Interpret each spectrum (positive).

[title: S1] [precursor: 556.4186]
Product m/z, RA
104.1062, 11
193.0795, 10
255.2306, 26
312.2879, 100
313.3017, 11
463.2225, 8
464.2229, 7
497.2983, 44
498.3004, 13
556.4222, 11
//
Best ion formula, uncertain: C31H58NO7+. Retention time: 435 s.
Fragment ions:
- 104.1062 C5H14NO+
- 255.2306 C16H31O2+
- 312.2879 C19H38NO2+
- 556.4222 C31H58NO7+ precursor

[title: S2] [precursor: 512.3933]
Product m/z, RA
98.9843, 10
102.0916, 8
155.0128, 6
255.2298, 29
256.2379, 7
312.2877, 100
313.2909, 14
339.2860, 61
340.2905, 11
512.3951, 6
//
Best ion formula, uncertain: C29H54NO6+. Retention time: 437 s.

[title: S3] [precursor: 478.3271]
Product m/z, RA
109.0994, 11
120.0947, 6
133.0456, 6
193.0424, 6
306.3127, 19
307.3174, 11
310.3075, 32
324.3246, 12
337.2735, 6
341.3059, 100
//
Best ion formula, uncertain: C24H49NO6P+. Retention time: 442 s.

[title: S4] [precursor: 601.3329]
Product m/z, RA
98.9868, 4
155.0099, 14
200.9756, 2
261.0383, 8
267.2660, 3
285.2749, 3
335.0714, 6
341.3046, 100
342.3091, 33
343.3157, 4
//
Tentatively the lipid LPI 18:0 (C27H53O12P, [M+H]+). A better scan would help confirm this. Retention time: 443 s.
Fragment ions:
- 155.0099 C3H8O5P+
- 261.0383 C13H9O6+
- 341.3046 C21H41O3+

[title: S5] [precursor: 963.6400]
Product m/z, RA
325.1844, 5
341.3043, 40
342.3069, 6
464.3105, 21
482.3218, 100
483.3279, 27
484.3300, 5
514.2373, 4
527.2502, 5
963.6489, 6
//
Best ion formula, uncertain: C46H97N2O14P2+. A better scan would help confirm this. Retention time: 443 s.
Fragment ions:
- 341.3043 C21H41O3+
- 464.3105 C23H47NO6P+
- 482.3218 C23H49NO7P+
- 963.6489 C46H97N2O14P2+ precursor

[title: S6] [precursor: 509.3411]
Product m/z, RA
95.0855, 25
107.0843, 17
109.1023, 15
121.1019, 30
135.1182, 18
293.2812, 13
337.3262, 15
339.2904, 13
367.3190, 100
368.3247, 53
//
Tentatively the lipid LPC 17:1 (C25H50NO7P, [M+H]+). What was isolated is the M+1 isotope of that ion. Retention time: 444 s.

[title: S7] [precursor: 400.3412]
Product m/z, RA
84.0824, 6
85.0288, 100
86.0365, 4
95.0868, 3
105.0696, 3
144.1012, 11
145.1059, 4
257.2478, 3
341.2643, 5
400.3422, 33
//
Best ion formula, uncertain: C23H46NO4+. Likely class: Fatty Acyls. Retention time: 444 s.
Fragment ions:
- 85.0288 C4H5O2+
- 144.1012 C7H14NO2+
- 400.3422 C23H46NO4+ precursor

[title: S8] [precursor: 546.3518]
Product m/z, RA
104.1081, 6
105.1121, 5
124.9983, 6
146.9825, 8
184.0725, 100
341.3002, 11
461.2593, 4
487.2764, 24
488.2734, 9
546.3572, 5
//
Best ion formula, uncertain: C26H54NNaO7P+. Likely class: Glycerophospholipids. Retention time: 447 s.
Fragment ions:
- 487.2764 C23H45NaO7P+
- 488.2734 C22H44NNaO7P+
- 546.3572 C26H54NNaO7P+ precursor

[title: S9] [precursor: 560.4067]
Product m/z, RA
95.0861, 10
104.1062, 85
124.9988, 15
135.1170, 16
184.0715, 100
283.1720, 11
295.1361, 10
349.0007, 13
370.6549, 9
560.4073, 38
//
Best ion formula, uncertain: C30H59NO6P+. Likely class: Glycerophospholipids. Retention time: 447 s.
Fragment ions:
- 95.0861 C7H11+
- 104.1062 C5H14NO+
- 124.9988 C2H6O4P+
- 135.1170 C10H15+
- 560.4073 C30H59NO6P+ precursor

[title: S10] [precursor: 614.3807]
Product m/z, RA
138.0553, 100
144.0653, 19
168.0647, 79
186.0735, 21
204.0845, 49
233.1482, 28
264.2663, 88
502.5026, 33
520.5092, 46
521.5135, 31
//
Small ions: 168.0647 C8H10NO3+, 144.0653 C6H10NO3+. Retention time: 450 s.

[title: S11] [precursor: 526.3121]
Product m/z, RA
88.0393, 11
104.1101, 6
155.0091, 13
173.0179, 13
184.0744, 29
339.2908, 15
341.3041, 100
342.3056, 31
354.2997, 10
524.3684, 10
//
Tentatively the lipid LPS 18:0 (C24H48NO9P, [M+H]+). Retention time: 451 s.
Fragment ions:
- 88.0393 C3H6NO2+
- 155.0091 C3H8O5P+
- 184.0744 C12H10NO+
- 341.3041 C21H41O3+
- 354.2997 C21H40NO3+

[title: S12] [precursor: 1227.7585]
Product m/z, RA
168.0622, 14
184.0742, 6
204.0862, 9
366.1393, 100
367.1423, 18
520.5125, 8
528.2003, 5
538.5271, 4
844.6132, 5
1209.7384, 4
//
Tentatively CCCCCCCCCCCCCC=CC(O)C(COC1OC(CO)C(OC2OC(CO)C(OC3OC(CO)C(O)C(O)C3NC(C)=O)C(OC3OC(CO)C(O)C(O)C3O)C2O)C(O)C1O)NC(=O)CCCCCCCCCCCCCCC or a related isomer (C60H110N2O23, [M+H]+). Retention time: 451 s.
Fragment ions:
- 184.0742 C12H10NO+
- 204.0862 C8H14NO5+
- 844.6132 C46H86NO12+

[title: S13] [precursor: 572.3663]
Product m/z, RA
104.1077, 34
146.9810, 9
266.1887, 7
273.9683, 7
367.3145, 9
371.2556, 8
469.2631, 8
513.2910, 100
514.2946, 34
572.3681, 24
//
The ion is C28H56NNaO7P+. Retention time: 453 s.

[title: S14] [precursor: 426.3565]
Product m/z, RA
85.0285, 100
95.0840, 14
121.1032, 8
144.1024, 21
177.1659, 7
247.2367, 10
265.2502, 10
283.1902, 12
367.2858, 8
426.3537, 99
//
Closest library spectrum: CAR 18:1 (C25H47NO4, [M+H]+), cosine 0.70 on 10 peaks; too weak to name it. Tentative formulas, best first: C25H48NO4+ 0.27. Small ions: 85.0285 C4H5O2+. Retention time: 454 s.

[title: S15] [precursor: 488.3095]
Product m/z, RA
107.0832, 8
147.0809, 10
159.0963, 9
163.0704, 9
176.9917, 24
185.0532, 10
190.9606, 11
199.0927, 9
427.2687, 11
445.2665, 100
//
Probably LPE O-18:1, C23H48NO6P, as [M+Na]+. Retention time: 454 s.
Fragment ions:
- 147.0809 C10H11O+
- 176.9917 C3H7NaO5P+
- 445.2665 C21H43NaO6P+

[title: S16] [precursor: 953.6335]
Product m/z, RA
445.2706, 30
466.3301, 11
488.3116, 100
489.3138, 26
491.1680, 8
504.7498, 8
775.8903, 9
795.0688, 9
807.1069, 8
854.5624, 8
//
Best ion formula, uncertain: C53H91N2NaO9P+. This ion alone may not settle the call. Retention time: 456 s.
Fragment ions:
- 466.3301 C30H44NO3+
- 854.5624 C48H82NNaO8P+

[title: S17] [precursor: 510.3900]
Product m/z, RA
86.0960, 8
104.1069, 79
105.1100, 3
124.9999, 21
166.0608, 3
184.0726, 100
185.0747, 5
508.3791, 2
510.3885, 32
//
Probably LPC O-18:0, C26H56NO6P, as [M+H]+. Retention time: 457 s.
Fragment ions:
- 86.0960 C5H12N+
- 104.1069 C5H14NO+
- 124.9999 C2H6O4P+
- 184.0726 C5H15NO4P+
- 510.3885 C26H57NO6P+ precursor

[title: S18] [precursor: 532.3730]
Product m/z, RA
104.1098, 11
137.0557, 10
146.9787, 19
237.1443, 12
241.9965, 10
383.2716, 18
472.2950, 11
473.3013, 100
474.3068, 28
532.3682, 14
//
The ion is C26H56NNaO6P+. Retention time: 457 s.

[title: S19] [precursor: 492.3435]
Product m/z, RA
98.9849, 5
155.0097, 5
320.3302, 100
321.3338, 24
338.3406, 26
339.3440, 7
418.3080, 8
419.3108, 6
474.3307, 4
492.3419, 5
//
Probably LPE O-20:2, C25H50NO6P, as [M+H]+. Retention time: 461 s.
Fragment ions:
- 155.0097 C3H8O5P+
- 320.3302 C22H42N+
- 338.3406 C22H44NO+
- 418.3080 C22H45NO4P+
- 492.3419 C25H51NO6P+ precursor

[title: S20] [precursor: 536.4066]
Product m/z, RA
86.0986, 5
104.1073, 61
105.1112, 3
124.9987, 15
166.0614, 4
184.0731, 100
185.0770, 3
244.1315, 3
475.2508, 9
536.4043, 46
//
Tentatively the lipid LPC O-20:1 (C28H58NO6P, [M+H]+). Retention time: 463 s.
Fragment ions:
- 104.1073 C5H14NO+
- 124.9987 C2H6O4P+
- 184.0731 C5H15NO4P+
- 536.4043 C28H59NO6P+ precursor

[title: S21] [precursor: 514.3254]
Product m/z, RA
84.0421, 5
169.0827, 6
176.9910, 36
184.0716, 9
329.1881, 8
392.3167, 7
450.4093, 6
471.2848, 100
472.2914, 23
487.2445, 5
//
Tentatively the lipid LPE O-20:2 (C25H50NO6P, [M+Na]+). Retention time: 463 s.
Fragment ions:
- 84.0421 C2H7NNaO+
- 169.0827 C7H14NaO3+
- 176.9910 C3H7NaO5P+
- 471.2848 C23H45NaO6P+

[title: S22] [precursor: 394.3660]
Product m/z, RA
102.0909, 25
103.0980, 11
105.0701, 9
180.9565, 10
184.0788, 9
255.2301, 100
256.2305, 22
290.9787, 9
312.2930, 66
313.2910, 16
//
Best ion formula, uncertain: C25H48NO2+. A better scan would help confirm this. Retention time: 463 s.

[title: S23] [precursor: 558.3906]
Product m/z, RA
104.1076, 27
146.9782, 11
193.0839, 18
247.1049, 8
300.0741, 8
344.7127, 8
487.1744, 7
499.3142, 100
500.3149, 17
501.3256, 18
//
C28H58NNaO6P+; most likely C28H58NO6P as [M+Na]+. No structure assigned. Likely class: Glycerophospholipids. Retention time: 464 s.
Fragment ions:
- 104.1076 C5H14NO+
- 499.3142 C25H49NaO6P+

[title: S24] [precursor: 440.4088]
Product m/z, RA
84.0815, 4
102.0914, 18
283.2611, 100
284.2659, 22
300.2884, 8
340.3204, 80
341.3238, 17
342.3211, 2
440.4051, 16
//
C27H54NO3+; most likely C27H53NO3 as [M+H]+. No structure assigned. Retention time: 469 s.

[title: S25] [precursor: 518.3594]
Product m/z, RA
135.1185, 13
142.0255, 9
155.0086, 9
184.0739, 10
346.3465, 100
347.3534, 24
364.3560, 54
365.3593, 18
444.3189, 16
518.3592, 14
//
Tentatively the lipid LPE O-22:3 (C27H52NO6P, [M+H]+). A better scan would help confirm this. Retention time: 472 s.
Fragment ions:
- 142.0255 C2H9NO4P+
- 346.3465 C24H44N+
- 364.3560 C24H46NO+
- 518.3592 C27H53NO6P+ precursor

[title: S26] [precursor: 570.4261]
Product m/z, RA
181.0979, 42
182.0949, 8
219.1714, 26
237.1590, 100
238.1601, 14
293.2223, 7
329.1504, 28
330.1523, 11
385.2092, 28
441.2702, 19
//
Best ion formula, uncertain: C34H56N3O4+. This ion alone may not settle the call. Retention time: 475 s.

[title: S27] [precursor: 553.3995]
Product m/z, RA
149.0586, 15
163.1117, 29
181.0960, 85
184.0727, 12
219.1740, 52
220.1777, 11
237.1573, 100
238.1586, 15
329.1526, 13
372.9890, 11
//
C34H53N2O4+; most likely C34H52N2O4 as [M+H]+. No structure assigned. Likely class: Benzene and substituted derivatives. Retention time: 475 s.
Fragment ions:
- 149.0586 C9H9O2+
- 163.1117 C11H15O+
- 181.0960 C9H13N2O2+
- 184.0727 C9H12O4+•
- 219.1740 C15H23O+
Structure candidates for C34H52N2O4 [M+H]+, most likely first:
- Antioxidant 1024, CC(C)(C)c1cc(CCC(=O)NNC(=O)CCc2cc(C(C)(C)C)c(O)c(C(C)(C)C)c2)cc(C(C)(C)C)c1O 0.42
- CC(C)Cc1cc(CCC(=O)NNC(=O)CCc2cc(C(C)(C)C)c(O)c(C(C)(C)C)c2)cc(C(C)(C)C)c1O 0.10
- something else 0.48

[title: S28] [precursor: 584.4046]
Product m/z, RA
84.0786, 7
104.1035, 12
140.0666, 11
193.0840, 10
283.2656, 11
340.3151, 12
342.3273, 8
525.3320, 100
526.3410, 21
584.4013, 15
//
Tentatively the lipid LPC O-22:2 (C30H60NO6P, [M+Na]+). A better scan would help confirm this. Retention time: 476 s.
Fragment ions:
- 525.3320 C27H51NaO6P+
- 584.4013 C30H60NNaO6P+ precursor

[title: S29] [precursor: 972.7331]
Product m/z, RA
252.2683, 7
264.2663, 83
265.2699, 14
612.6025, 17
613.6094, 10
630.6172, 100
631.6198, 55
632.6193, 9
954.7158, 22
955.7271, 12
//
The ion is C54H102NO13+. A better scan would help confirm this. Retention time: 479 s.

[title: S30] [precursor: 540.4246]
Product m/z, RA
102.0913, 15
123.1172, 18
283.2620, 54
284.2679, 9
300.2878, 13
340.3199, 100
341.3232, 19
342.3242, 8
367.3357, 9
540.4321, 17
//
C31H58NO6+; most likely C31H57NO6 as [M+H]+. No structure assigned. Likely class: Fatty Acyls. Retention time: 479 s.
Fragment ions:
- 102.0913 C5H12NO+
- 123.1172 C9H15+
- 283.2620 C18H35O2+
- 300.2878 C18H38NO2+
- 340.3199 C21H42NO2+
Structure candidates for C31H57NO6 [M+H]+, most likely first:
- CCCCCCCCCCCCCCCC(=O)OCCN1C(C)(C)CC(OC(=O)CCC(=O)O)CC1(C)C (in silico) 0.23
- something else 0.77

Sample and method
Organism: Homo sapiens
Acquired on: maXis
Clinical group: cystic fibrosis
Material: sputum
Method: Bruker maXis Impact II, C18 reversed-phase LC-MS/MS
Extract: ethyl acetate and methanol
Dataset: Longitudinal CF Sputum Samples
